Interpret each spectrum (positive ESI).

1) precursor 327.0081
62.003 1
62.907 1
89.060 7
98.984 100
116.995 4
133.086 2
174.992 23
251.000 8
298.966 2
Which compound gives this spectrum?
Ion formula probably C9H19Cl3O4P+. Retention time: 167 s. Collision energy 30.
Structure candidates for C9H18Cl3O4P [M+H]+, most likely first: Tris(2-chloropropyl) phosphate, CC(Cl)COP(=O)(OCC(C)Cl)OCC(C)Cl: 19%; Tris(1-chloro-2-propyl)phosphate, CC(CCl)OP(=O)(OC(C)CCl)OC(C)CCl: 17%; bis(1-chloropropan-2-yl) 2-chloropropyl phosphate, CC(Cl)COP(=O)(OC(C)CCl)OC(C)CCl: 6%; 1-chloropropan-2-yl bis(2-chloropropyl) phosphate, CC(Cl)COP(=O)(OCC(C)Cl)OC(C)CCl: 4%; Tris(3-chloropropyl) phosphate, O=P(OCCCCl)(OCCCCl)OCCCCl: 4%; none of these: 50%

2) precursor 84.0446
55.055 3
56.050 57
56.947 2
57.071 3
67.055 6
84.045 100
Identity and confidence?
C4H6NO+; most likely C4H5NO as [M+H]+. No structure assigned. The spectrum may be mixed. Retention time: 168 s. Collision energy 30.
Peak formulas, by exact mass: 84.045 precursor; 56.050 C3H6N+ (loss of CO)

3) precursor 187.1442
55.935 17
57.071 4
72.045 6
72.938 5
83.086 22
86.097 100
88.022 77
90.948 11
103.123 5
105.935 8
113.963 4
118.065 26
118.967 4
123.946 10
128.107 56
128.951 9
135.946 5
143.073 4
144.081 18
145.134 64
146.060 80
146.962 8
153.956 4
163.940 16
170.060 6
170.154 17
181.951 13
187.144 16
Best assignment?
Ion formula probably C9H19N2O2+. The spectrum may be mixed. Retention time: 170 s. Collision energy 30.

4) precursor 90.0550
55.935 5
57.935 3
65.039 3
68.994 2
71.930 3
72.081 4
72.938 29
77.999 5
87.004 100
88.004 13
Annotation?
Ion formula C3H8NO2+; adduct and structure open. Much of the strong signal is not assigned to this ion. The spectrum may be mixed. Retention time: 171 s. Collision energy 30.

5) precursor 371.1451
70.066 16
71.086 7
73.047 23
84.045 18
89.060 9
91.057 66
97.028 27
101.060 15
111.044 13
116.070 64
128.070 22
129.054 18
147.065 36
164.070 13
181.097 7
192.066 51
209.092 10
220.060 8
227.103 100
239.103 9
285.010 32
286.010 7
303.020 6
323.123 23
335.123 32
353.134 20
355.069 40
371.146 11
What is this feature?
Mass differences fit H2O to 353.134, 2 H2O to 335.123, C6H10O5 to 209.092. Small ions: 116.070 C5H10NO2+, 111.044 C6H7O2+, 101.060 C5H9O2+, 97.028 C5H5O2+, 89.060 C4H9O2+, 84.045 C4H6NO+, 71.086 C5H11+, 70.066 C4H8N+. Retention time: 173 s. Collision energy 30.

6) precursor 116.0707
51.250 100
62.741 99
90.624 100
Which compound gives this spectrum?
Ion formula probably C5H10NO2+. This scan alone may not settle the call. Much of the strong signal is not assigned to this ion. Retention time: 175 s. Collision energy 30.

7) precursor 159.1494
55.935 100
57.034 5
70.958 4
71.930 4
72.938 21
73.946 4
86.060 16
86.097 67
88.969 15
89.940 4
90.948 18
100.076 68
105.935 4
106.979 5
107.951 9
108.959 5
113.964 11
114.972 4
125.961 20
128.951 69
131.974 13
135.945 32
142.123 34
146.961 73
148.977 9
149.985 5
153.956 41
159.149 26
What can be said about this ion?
Likely C3:0 Cadaverine, CCC(=O)NCCCCCN (C8H18N2O, [M+H]+). Much of the strong signal is not assigned to this ion. The spectrum may be mixed. Retention time: 177 s. Collision energy 30.

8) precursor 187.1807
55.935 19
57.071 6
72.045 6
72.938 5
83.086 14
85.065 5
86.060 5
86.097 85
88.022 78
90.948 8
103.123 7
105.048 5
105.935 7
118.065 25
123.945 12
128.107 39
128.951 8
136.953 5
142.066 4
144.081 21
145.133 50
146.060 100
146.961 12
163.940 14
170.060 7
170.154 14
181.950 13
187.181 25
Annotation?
C10H23N2O+; most likely C10H22N2O as [M+H]+. No structure assigned. Much of the strong signal is not assigned to this ion. The spectrum may be mixed. Retention time: 177 s. Collision energy 30.

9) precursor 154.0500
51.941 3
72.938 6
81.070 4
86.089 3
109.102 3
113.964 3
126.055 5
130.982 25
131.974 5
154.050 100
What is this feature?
Likely inorganic or metal-containing ion. Retention time: 178 s. Collision energy 30.

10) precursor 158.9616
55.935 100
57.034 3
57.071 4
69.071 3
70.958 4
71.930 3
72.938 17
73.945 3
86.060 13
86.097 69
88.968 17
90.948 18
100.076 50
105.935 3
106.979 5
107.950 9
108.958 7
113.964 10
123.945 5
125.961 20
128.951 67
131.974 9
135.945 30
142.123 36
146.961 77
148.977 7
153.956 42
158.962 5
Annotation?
Likely inorganic or metal-containing ion. Retention time: 179 s. Collision energy 30.

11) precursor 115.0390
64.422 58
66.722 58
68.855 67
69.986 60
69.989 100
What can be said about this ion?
Ion formula probably C5H7O3+. Possibly formed in the source. Much of the strong signal is not assigned to this ion. The spectrum may be mixed. Retention time: 181 s. Collision energy 30.

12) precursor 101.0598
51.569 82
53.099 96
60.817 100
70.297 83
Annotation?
Ion formula probably C5H9O2+. This scan alone may not settle the call. Much of the strong signal is not assigned to this ion. The spectrum may be mixed. Retention time: 181 s. Collision energy 30.

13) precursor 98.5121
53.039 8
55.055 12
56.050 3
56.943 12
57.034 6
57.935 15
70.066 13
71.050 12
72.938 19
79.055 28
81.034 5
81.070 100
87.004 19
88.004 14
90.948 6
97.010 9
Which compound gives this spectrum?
Unassigned. Retention time: 182 s. Collision energy 30.

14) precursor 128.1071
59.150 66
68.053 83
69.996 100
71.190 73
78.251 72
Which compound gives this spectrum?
Ion formula probably C7H14NO+. Another ion of the same compound would help confirm this. Much of the strong signal is not assigned to this ion. Retention time: 182 s. Collision energy 30.

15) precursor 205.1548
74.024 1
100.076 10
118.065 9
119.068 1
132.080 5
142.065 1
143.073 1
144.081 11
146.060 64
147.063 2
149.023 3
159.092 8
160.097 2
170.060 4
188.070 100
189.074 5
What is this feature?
Ion formula probably C9H21N2O3+. Another ion of the same compound would help confirm this. Much of the strong signal is not assigned to this ion. The spectrum may be mixed. Retention time: 184 s. Collision energy 30.

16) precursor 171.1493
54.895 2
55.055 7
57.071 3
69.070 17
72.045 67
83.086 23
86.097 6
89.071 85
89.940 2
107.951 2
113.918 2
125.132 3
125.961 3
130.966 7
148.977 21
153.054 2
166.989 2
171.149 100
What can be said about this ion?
C9H19N2O+; most likely C9H18N2O as [M+H]+. No structure assigned. Retention time: 184 s. Collision energy 30.
Structure candidates for C9H18N2O [M+H]+, most likely first: 3-Cyclohexyl-1,1-dimethylurea, CN(C)C(=O)NC1CCCCC1: 27%; none of these: 73%
Peak formulas, by exact mass: 171.149 precursor; 89.071 C3H9N2O+ (loss of C6H10); 86.097 C5H12N+ (loss of C4H7NO); 83.086 C6H11+ (loss of C3H8N2O); 72.045 C3H6NO+ (loss of C6H13N); 69.070 C5H9+ (loss of C4H10N2O); 55.055 C4H7+ (loss of C5H12N2O)

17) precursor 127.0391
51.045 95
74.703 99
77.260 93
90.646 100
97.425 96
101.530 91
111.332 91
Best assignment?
Ion formula probably C6H7O3+. Another ion of the same compound would help confirm this. Much of the strong signal is not assigned to this ion. Retention time: 186 s. Collision energy 30.

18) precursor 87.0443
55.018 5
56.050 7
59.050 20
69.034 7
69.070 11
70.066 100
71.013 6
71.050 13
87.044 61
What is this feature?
Mass differences fit CO to 59.050. Small ions: 71.050 C4H7O+, 71.013 C3H3O2+, 69.034 C4H5O+, 59.050 C3H7O+, 55.018 C3H3O+. Retention time: 186 s. Collision energy 30.

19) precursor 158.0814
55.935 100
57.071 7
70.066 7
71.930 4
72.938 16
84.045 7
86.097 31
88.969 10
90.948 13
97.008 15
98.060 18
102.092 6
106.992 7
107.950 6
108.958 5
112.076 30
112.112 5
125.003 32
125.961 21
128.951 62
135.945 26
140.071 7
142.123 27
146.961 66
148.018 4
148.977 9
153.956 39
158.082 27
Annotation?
Ion formula C7H12NO3+; adduct and structure open. This scan alone may not settle the call. Much of the strong signal is not assigned to this ion. The spectrum may be mixed. Retention time: 186 s. Collision energy 30.

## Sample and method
Instrument: Thermo Scientific Q Exactive Plus
